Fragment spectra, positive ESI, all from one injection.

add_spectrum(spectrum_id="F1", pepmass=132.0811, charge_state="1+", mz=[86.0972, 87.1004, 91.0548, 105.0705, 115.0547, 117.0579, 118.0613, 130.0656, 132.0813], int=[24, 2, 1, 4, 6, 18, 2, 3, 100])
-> The ion is C9H10N+. Likely class: Indoles and derivatives. Confidence 1.00. RT = 5.0 min.
Peaks:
m/z 91.0548 C7H7+ loss of C2H3N
m/z 105.0705 C8H9+ loss of HCN
m/z 115.0547 C9H7+ loss of NH3
m/z 117.0579 C8H7N+•
m/z 132.0813 C9H10N+ precursor

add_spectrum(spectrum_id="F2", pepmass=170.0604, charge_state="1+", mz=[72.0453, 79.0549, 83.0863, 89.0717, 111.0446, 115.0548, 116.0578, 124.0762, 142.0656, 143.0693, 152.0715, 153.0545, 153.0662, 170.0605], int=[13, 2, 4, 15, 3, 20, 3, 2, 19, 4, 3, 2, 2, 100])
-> Ion C11H8NO+, likely [M+H]+ of C11H7NO; structure open. RT = 5.0 min

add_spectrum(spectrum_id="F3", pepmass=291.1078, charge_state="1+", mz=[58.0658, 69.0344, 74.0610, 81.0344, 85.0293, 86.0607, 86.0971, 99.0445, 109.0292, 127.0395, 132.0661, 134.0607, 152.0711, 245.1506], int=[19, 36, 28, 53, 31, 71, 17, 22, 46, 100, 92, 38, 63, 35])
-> Fragments with one fitting formula: 152.0711 C8H10NO2+, 132.0661 C5H10NO3+, 127.0395 C6H7O3+, 109.0292 C6H5O2+, 99.0445 C5H7O2+, 86.0971 C5H12N+, 86.0607 C4H8NO+, 85.0293 C4H5O2+, 81.0344 C5H5O+, 58.0658 C3H8N+. RT = 5.0 min

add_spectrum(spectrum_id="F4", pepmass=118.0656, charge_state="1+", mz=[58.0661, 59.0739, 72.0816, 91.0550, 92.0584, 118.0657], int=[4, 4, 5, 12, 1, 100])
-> The ion is C8H8N+. RT = 5.0 min

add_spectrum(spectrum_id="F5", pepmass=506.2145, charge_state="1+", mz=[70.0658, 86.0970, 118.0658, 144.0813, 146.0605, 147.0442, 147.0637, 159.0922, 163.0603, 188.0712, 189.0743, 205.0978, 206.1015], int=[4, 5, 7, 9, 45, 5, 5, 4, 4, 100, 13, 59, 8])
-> Fragments with one fitting formula: 146.0605 C9H8NO+, 144.0813 C10H10N+, 118.0658 C8H8N+, 86.0970 C5H12N+. RT = 5.0 min

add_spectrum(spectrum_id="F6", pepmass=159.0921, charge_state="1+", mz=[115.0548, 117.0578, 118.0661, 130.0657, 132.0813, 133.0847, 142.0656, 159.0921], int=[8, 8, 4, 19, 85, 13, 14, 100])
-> Ion C10H11N2+, likely [M+H]+ of C10H10N2; structure open. Confidence 0.80. RT = 5.0 min.
Possible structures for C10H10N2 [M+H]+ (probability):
1,2,3,4-tetrahydropyrrolo[2,3-b]indole, c1ccc2c3c([nH]c2c1)NCC3 0.13
none of these 0.87
Peaks:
m/z 115.0548 C9H7+ loss of CH4N2
m/z 118.0661 C8H8N+ loss of C2H3N
m/z 130.0657 C9H8N+ loss of CH3N
m/z 132.0813 C9H10N+ loss of HCN
m/z 142.0656 C10H8N+ loss of NH3
m/z 159.0921 C10H11N2+ precursor

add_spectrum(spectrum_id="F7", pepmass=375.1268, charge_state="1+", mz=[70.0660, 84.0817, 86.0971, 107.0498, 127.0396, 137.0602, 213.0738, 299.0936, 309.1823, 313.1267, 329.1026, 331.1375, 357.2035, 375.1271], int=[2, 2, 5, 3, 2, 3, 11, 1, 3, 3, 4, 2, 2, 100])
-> Precursor loses CO2 to 331.1375, C6H10O5 to 213.0738. Fragments with one fitting formula: 127.0396 C6H7O3+, 107.0498 C7H7O+, 86.0971 C5H12N+, 84.0817 C5H10N+, 70.0660 C4H8N+. RT = 5.0 min

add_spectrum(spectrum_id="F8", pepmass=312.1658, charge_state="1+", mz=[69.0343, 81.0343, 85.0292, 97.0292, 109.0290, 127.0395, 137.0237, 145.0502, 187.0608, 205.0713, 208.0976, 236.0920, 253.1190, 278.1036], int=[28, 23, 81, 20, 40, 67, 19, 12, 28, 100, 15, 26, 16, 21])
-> Ion C12H26NO8+, likely [M+NH4]+ of C12H22O8; structure open. Confidence 0.98. RT = 4.9 min.
Possible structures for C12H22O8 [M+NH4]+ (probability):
CC(=O)OCC1OC(OC(C)C(C)O)C(O)C(O)C1O (in silico) 0.10
none of these 0.90
Peaks:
m/z 69.0343 C4H5O+
m/z 81.0343 C5H5O+
m/z 85.0292 C4H5O2+
m/z 97.0292 C5H5O2+
m/z 109.0290 C6H5O2+
m/z 127.0395 C6H7O3+
m/z 137.0237 C7H5O3+
m/z 145.0502 C6H9O4+
m/z 208.0976 C11H14NO3+

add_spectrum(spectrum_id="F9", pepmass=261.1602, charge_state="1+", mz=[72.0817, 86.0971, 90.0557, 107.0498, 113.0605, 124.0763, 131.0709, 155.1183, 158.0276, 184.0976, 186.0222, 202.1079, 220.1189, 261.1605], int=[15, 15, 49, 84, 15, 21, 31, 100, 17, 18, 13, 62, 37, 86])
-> Ion C15H21N2O2+, likely [M+H]+ of C15H20N2O2; structure open. Confidence 0.79. RT = 5.0 min.
Peaks:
m/z 72.0817 C4H10N+
m/z 86.0971 C5H12N+
m/z 90.0557 C3H8NO2+
m/z 107.0498 C7H7O+
m/z 113.0605 C6H9O2+
m/z 124.0763 C7H10NO+
m/z 155.1183 C8H15N2O+
m/z 261.1605 C15H21N2O2+ precursor

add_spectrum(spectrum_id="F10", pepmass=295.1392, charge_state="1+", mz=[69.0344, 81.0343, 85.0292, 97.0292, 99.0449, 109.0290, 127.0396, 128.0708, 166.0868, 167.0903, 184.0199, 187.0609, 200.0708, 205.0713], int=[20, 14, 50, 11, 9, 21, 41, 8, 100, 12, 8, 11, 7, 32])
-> Ion C12H23O8+, likely [M+H]+ of C12H22O8; structure open. Confidence 0.95. RT = 5.0 min.
Possible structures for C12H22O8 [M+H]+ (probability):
CC(=O)OCC1OC(OC(C)C(C)O)C(O)C(O)C1O (in silico) 0.11
none of these 0.89
Peaks:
m/z 69.0344 C4H5O+
m/z 81.0343 C5H5O+
m/z 85.0292 C4H5O2+
m/z 97.0292 C5H5O2+
m/z 99.0449 C5H7O2+
m/z 109.0290 C6H5O2+
m/z 127.0396 C6H7O3+
m/z 205.0713 C8H13O6+ loss of C4H10O2

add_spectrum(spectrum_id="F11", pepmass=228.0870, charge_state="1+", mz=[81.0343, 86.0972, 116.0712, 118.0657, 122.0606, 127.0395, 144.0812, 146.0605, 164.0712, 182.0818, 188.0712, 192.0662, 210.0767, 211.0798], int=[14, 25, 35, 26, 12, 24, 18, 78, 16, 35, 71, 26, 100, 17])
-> Ion C10H14NO5+, likely [M+H]+ of C10H13NO5; structure open. Confidence 0.85. RT = 5.0 min.
Peaks:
m/z 81.0343 C5H5O+
m/z 116.0712 C5H10NO2+
m/z 118.0657 C8H8N+
m/z 122.0606 C7H8NO+
m/z 127.0395 C6H7O3+
m/z 146.0605 C9H8NO+ loss of CH6O4
m/z 164.0712 C9H10NO2+ loss of CH2O2 + H2O
m/z 182.0818 C9H12NO3+ loss of CH2O2
m/z 192.0662 C10H10NO3+ loss of 2 H2O
m/z 210.0767 C10H12NO4+ loss of H2O

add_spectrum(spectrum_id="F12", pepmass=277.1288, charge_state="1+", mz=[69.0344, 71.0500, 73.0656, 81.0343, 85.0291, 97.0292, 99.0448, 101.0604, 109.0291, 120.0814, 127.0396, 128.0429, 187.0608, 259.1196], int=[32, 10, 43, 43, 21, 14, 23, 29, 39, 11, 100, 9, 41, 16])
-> Precursor loses H2O to 259.1196. Fragments with one fitting formula: 127.0396 C6H7O3+, 120.0814 C8H10N+, 101.0604 C5H9O2+, 99.0448 C5H7O2+, 97.0292 C5H5O2+, 85.0291 C4H5O2+, 81.0343 C5H5O+, 73.0656 C4H9O+, 71.0500 C4H7O+. RT = 5.0 min

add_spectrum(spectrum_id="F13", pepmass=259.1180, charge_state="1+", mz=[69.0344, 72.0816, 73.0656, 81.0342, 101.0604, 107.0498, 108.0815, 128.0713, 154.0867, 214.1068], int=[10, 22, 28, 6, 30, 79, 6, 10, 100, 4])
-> The ion is C12H19O6+. Another ion of the same compound would help confirm this. Confidence 0.97. RT = 5.0 min.
Peaks:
m/z 69.0344 C4H5O+
m/z 73.0656 C4H9O+
m/z 81.0342 C5H5O+
m/z 101.0604 C5H9O2+
m/z 107.0498 C7H7O+

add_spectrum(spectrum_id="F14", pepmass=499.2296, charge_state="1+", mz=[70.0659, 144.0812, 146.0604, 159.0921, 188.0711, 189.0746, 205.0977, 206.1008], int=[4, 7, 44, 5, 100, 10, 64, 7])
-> Fragments with one fitting formula: 146.0604 C9H8NO+, 144.0812 C10H10N+. RT = 5.0 min

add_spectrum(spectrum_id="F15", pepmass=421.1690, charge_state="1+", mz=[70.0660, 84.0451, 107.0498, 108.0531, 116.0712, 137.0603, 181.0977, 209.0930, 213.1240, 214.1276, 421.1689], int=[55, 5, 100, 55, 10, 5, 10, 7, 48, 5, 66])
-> Fragments with one fitting formula: 116.0712 C5H10NO2+, 107.0498 C7H7O+, 84.0451 C4H6NO+, 70.0660 C4H8N+. RT = 5.0 min

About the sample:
Species: Cyrtopodium glutiniferum
Acquired on: Q Exactive Plus
Preparation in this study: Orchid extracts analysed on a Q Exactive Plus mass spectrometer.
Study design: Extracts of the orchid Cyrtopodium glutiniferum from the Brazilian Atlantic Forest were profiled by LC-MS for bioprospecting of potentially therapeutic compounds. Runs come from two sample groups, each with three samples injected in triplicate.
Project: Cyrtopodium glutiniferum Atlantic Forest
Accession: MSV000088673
